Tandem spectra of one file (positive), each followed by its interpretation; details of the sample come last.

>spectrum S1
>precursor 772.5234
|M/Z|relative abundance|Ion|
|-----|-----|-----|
|184.0732|100|C5H15NO4P+|
|385.2719|39|C25H37O3+|
|164.0075|13||
|631.5050|12||
|729.4739|9||
|125.0005|8||
|147.1190|6||
|337.2753|6||
|387.2855|6||
|391.2473|5||
|712.2451|5||
|175.1442|5||
|390.2726|4||
|397.1686|4||
|635.5422|4||
|86.0971|4|C5H12N+|
|133.1017|4|C10H13+|
|237.1067|4||
-> Tentative composition C45H75NO7P+. A better scan would help confirm this. Elutes at 534 s.

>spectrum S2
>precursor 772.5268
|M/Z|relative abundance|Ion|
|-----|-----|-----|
|184.0734|100|C5H15NO4P+|
|385.2752|28|C28H35N+•|
|185.0761|16||
|631.5076|9|C43H67O3+|
|164.0152|9||
|772.5289|6|C45H75NO7P+ (precursor)|
|389.3040|6|C25H41O3+|
|386.2723|5||
|387.2792|5||
|729.4852|4|C43H70O7P+|
|107.0878|4||
|120.9666|4||
|635.5350|4||
|730.4688|4||
|770.5411|4||
|528.4645|4||
|364.2580|3||
|770.5039|3||
-> Tentative composition C45H75NO7P+. A better scan would help confirm this. Elutes at 535 s.

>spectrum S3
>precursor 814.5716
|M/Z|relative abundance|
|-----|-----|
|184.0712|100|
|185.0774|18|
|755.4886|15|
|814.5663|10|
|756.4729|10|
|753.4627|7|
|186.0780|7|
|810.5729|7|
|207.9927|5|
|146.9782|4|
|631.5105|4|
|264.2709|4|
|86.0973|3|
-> Tentative composition C48H81NO7P+. This ion alone may not settle the call. Elutes at 538 s.

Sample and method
Organism: Homo sapiens
Acquired on: maXis
Material: sputum
Clinical group: cystic fibrosis
Extract: ethyl acetate and methanol
Method: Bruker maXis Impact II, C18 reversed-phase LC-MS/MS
Data set: Longitudinal CF Sputum Samples
